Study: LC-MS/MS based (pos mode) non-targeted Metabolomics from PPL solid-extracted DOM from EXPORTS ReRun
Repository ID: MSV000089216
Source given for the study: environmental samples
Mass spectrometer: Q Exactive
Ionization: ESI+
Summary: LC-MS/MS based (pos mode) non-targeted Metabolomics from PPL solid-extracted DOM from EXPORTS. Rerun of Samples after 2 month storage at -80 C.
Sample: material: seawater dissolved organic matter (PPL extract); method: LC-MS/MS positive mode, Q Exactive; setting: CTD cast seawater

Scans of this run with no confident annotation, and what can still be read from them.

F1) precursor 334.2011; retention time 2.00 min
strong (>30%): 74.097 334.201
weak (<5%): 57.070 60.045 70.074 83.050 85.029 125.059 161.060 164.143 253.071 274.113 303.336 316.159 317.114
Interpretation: Ion formula probably C19H28NO4+. (p = 0.71).
Peak assignments: 57.070 = C4H9+; 60.045 = C2H6NO+; 74.097 = C4H12N+; 83.050 = C5H7O+; 85.029 = C4H5O2+; 125.059 = C7H9O2+; 161.060 = C10H9O2+ loss of C9H19NO2; 164.143 = C11H18N+ loss of C8H10O4; 334.201 = C19H28NO4+ (precursor)
Ranked candidates: CC(C)CN(C(=O)OC(C)(C)C)C1(C(=O)O)Cc2ccccc2C1 as [M+H]+: 0.04; COC(=O)c1ccc2c(c1)CCC21CC1CC(=O)OC(C)(C)C as [M+NH4]+: 0.03; COC(=O)c1ccc2c(c1)C1(CC2)CC1CC(=O)OC(C)(C)C as [M+NH4]+: 0.03; not listed: 0.90

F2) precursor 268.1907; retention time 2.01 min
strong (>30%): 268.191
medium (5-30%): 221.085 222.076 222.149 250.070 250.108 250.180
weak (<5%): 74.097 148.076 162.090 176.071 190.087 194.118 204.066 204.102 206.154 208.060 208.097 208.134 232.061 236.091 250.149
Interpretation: Likely formula C15H25NO3 ([M+H]+, ion C15H26NO3+).

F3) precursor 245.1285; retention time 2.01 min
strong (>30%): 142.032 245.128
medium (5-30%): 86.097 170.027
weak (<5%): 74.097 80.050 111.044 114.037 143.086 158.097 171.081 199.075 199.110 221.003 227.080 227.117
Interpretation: Ion formula probably C14H17N2O2+.

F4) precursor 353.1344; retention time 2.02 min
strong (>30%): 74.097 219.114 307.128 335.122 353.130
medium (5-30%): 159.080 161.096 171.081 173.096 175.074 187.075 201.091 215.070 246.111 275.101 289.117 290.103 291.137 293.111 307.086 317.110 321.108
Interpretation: Ion formula probably C16H21N2O7+. This ion alone may not settle the call. (p = 0.86).
Peak assignments: 74.097 = C4H12N+; 159.080 = C11H11O+ loss of C5H10N2O6; 161.096 = C11H13O+ loss of C5H8N2O6; 171.081 = C12H11O+ loss of C4H10N2O6; 173.096 = C12H13O+ loss of C4H8N2O6; 187.075 = C12H11O2+ loss of C4H10N2O5; 201.091 = C13H13O2+ loss of C3H8N2O5; 219.114 = C12H15N2O2+ loss of C4H6O5; 275.101 = C11H17NO7+•; 289.117 = C12H19NO7+•; 290.103 = C15H16NO5+ loss of CH5NO2; 321.108 = C15H17N2O6+ loss of CH4O

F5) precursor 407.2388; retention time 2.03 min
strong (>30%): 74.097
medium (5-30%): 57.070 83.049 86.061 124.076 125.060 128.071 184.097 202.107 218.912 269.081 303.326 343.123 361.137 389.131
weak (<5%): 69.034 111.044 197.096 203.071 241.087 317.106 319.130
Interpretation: Fragments with one fitting formula: 128.071 C6H10NO2+, 125.060 C7H9O2+, 124.076 C7H10NO+, 86.061 C4H8NO+, 83.049 C5H7O+, 74.097 C4H12N+, 57.070 C4H9+. Ranked ion formulas (unconfirmed): C18H35N2O8+ (54% of fragment height).

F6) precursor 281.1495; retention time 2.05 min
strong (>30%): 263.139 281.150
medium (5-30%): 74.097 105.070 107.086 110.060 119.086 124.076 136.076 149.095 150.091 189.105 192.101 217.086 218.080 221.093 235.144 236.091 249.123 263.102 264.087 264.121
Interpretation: Ion formula probably C14H21N2O4+. (p = 0.82).
Peak assignments: 74.097 = C4H12N+; 105.070 = C8H9+ loss of C6H12N2O4; 107.086 = C8H11+ loss of C6H10N2O4; 110.060 = C6H8NO+ loss of C8H13NO3; 119.086 = C9H11+ loss of C5H10N2O4; 124.076 = C7H10NO+ loss of C7H11NO3; 136.076 = C8H10NO+ loss of C6H11NO3; 150.091 = C9H12NO+ loss of C5H9NO3; 192.101 = C11H14NO2+ loss of C3H7NO2; 217.086 = C13H13O3+ loss of CH8N2O; 221.093 = C11H13N2O3+ loss of C3H8O; 235.144 = C13H19N2O2+ loss of CH2O2; 236.091 = C12H14NO4+ loss of C2H7N; 281.150 = C14H21N2O4+ (precursor)

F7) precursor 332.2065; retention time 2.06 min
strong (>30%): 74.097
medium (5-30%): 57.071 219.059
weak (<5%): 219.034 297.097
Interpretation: Ion formula probably C16H30NO6+. (p = 0.57).
Peak assignments: 57.071 = C4H9+; 74.097 = C4H12N+

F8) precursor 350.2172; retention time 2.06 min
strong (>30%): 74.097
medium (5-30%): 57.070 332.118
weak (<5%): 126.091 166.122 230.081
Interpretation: Fragments with one fitting formula: 74.097 C4H12N+, 57.070 C4H9+. Ranked ion formulas (unconfirmed): C16H32NO7+ (53% of fragment height).
